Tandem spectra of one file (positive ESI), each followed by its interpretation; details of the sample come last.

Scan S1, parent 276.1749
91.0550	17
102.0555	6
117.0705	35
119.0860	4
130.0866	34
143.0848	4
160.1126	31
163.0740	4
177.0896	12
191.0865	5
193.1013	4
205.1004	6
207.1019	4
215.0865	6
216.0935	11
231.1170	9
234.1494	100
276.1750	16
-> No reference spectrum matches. No confident formula. By mass alone: 117.0705 C9H9+, 102.0555 C4H8NO2+, 91.0550 C7H7+.

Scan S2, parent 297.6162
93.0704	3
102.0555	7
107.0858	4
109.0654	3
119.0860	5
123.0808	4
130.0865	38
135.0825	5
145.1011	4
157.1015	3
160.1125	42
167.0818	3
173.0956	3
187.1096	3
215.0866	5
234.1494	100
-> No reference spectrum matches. No confident formula.

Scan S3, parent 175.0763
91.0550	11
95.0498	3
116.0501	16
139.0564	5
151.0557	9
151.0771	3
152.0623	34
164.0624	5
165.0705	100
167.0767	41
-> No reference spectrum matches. No confident formula. By mass alone: 116.0501 C8H6N+, 91.0550 C7H7+.

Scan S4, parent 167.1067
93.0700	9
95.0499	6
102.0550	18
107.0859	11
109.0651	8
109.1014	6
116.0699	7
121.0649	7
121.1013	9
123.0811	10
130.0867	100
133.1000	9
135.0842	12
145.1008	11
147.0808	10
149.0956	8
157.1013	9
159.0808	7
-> Ion C10H15O2+, likely [M+H]+ of C10H14O2; structure open. Some main peaks are unassigned, so the spectrum may be mixed.

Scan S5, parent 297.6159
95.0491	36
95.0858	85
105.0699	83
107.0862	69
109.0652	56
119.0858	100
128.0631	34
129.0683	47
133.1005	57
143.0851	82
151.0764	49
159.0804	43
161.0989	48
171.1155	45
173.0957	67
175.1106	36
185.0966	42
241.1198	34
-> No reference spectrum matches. No confident formula. By mass alone: 95.0858 C7H11+.

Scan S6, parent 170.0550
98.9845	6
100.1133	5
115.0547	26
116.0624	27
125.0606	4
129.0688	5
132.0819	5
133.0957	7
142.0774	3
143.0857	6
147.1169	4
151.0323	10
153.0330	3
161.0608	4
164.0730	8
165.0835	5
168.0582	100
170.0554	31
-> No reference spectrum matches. No confident formula.

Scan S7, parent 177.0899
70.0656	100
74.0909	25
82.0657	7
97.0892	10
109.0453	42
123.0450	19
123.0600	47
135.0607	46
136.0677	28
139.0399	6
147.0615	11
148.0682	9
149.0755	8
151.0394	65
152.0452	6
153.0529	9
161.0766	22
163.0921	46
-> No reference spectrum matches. No confident formula. By mass alone: 82.0657 C5H8N+, 70.0656 C4H8N+.

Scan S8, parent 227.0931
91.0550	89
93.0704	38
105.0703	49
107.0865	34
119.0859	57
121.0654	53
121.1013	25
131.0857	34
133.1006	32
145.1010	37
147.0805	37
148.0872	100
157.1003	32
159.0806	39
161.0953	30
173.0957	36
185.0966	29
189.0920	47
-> Best ion formula, uncertain: C11H15O5+. The call may need more than this one scan.

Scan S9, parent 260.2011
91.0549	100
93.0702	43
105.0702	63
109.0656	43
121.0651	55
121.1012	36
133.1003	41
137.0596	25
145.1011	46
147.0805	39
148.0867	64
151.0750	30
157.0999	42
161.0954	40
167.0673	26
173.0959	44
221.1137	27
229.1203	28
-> Best ion formula, uncertain: C17H26NO+.

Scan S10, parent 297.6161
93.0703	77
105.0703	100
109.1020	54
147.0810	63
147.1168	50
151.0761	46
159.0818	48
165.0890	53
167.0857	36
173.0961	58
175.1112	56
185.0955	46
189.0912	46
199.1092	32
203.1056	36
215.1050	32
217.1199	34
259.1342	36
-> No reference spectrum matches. No confident formula. By mass alone: 93.0703 C7H9+.

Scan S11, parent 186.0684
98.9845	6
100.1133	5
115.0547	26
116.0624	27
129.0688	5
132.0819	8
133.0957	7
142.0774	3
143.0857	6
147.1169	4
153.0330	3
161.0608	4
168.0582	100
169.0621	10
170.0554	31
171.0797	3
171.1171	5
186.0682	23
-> Best ion formula, uncertain: C9H13ClNO+. The call may need more than this one scan.
Peak assignments: 116.0624 C9H8+•; 132.0819 C9H10N+ (loss of H3ClO); 168.0582 C9H11ClN+ (loss of H2O); 186.0682 precursor

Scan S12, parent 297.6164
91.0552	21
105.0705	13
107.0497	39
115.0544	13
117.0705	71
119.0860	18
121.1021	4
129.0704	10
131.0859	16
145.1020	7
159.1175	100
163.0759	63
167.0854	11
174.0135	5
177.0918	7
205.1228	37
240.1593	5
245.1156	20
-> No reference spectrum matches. No confident formula. By mass alone: 91.0552 C7H7+.

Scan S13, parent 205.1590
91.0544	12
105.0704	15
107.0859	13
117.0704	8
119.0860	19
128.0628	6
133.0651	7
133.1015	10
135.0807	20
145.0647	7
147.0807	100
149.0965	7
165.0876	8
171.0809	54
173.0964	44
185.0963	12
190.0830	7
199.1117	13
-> Ion C14H21O+, likely [M+H]+ of C14H20O; structure open.
Peak assignments: 91.0544 C7H7+; 105.0704 C8H9+; 107.0859 C8H11+ (loss of C6H10O); 117.0704 C9H9+ (loss of C5H12O); 119.0860 C9H11+ (loss of C5H10O); 133.0651 C9H9O+ (loss of C5H12); 133.1015 C10H13+ (loss of C4H8O); 135.0807 C9H11O+ (loss of C5H10); 147.0807 C10H11O+ (loss of C4H10); 149.0965 C10H13O+ (loss of C4H8)
Possible structures for C14H20O [M+H]+ (probability): CC(C)C1CCC(C)C12C=CC(=O)C=C2 0.31; CC1=C2CCC(=O)C=C2C(C(C)C)CC1 0.20; none of these 0.49

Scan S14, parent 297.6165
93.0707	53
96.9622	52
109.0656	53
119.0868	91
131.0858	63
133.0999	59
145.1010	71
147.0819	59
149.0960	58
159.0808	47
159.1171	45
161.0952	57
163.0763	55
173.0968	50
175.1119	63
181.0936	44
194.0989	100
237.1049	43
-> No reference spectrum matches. No confident formula. By mass alone: 93.0707 C7H9+.

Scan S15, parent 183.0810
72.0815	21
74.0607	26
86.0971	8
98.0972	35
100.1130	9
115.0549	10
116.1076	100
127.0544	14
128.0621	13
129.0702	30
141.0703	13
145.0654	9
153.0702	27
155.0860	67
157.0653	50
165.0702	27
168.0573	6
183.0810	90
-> Ion C13H11O+, likely [M+H]+ of C13H10O; structure open.
Peak assignments: 115.0549 C9H7+ (loss of C4H4O); 127.0544 C10H7+ (loss of C3H4O); 128.0621 C10H8+•; 129.0702 C10H9+ (loss of C3H2O); 141.0703 C11H9+ (loss of C2H2O); 145.0654 C10H9O+ (loss of C3H2); 153.0702 C12H9+ (loss of CH2O); 155.0860 C12H11+ (loss of CO); 157.0653 C11H9O+ (loss of C2H2); 165.0702 C13H9+ (loss of H2O); 183.0810 precursor
Possible structures for C13H10O [M+H]+ (probability): Fluorenol, OC1c2ccccc2-c2ccccc21 0.07; 3-hydroxyfluorene, Oc1ccc2c(c1)-c1ccccc1C2 0.06; none of these 0.87

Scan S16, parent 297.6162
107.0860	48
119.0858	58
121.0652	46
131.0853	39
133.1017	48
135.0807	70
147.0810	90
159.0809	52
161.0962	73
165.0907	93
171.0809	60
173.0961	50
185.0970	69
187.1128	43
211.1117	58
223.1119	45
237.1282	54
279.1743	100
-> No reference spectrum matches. No confident formula.

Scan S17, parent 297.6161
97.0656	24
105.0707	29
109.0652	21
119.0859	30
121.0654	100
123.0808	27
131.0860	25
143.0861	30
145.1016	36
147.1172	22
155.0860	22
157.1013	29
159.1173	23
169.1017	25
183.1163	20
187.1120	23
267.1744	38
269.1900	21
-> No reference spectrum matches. No confident formula. By mass alone: 97.0656 C6H9O+.

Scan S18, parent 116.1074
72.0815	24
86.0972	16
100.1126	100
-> Composition C6H14NO+; not identified further.

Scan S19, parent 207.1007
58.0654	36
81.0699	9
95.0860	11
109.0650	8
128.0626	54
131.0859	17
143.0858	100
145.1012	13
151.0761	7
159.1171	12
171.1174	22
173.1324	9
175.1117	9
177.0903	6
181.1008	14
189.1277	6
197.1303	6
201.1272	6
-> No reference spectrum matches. No confident formula. Mass differences fit CH2O2 + H2O to 143.0858. By mass alone: 159.1171 C12H15+, 145.1012 C11H13+, 143.0858 C11H11+, 131.0859 C10H11+, 95.0860 C7H11+, 81.0699 C6H9+, 58.0654 C3H8N+.

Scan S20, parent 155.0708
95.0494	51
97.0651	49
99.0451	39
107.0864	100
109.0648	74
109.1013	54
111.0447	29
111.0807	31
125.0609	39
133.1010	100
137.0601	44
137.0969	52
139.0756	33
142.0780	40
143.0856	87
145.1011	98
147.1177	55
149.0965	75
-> Ion C8H11O3+, likely [M+H]+ of C8H10O3; structure open. Some main peaks are unassigned, so the spectrum may be mixed.

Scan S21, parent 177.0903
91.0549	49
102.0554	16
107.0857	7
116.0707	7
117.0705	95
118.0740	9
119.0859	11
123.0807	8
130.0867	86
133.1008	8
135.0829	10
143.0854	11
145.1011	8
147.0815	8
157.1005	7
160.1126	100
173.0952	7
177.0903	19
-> Best ion formula, uncertain: C11H13O2+. The call may need more than this one scan. Some main peaks are unassigned, so the spectrum may be mixed.

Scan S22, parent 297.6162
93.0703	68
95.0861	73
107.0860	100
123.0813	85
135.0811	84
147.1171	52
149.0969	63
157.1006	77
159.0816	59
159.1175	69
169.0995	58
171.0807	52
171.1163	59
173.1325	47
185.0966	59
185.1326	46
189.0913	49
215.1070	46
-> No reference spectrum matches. No confident formula. By mass alone: 95.0861 C7H11+, 93.0703 C7H9+.

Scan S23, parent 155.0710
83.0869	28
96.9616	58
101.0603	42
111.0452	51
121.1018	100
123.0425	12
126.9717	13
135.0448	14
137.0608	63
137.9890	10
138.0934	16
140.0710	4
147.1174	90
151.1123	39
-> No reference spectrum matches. No confident formula. Mass differences fit H2O to 137.0608. By mass alone: 111.0452 C6H7O2+, 101.0603 C5H9O2+.

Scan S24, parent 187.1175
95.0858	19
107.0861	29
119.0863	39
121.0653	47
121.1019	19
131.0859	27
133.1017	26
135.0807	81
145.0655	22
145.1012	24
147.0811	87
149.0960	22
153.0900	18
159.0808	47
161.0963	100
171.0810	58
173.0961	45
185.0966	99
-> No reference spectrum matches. No confident formula.

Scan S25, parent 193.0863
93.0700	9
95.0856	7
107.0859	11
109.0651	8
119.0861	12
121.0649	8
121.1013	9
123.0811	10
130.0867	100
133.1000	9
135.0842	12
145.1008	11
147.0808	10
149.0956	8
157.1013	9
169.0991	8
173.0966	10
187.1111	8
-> Best ion formula, uncertain: C11H13O3+. Some main peaks are unassigned, so the spectrum may be mixed.
